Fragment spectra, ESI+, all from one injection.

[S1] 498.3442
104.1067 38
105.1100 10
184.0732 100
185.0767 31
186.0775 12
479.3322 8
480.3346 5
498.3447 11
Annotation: Tentative composition C24H51NO7P+. What was isolated is the M+2 isotope of that ion. Elutes at 445 s.

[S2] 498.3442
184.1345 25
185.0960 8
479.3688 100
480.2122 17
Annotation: Tentative composition C24H51NO7P+. What was isolated is the M+2 isotope of that ion. Elutes at 445 s.

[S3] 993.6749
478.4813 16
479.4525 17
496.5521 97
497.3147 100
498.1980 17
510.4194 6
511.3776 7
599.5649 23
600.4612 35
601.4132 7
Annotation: Tentative composition C48H101N2O14P2+. What was isolated is the M+2 isotope of that ion. Elutes at 448 s.

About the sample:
Source: Homo sapiens
Study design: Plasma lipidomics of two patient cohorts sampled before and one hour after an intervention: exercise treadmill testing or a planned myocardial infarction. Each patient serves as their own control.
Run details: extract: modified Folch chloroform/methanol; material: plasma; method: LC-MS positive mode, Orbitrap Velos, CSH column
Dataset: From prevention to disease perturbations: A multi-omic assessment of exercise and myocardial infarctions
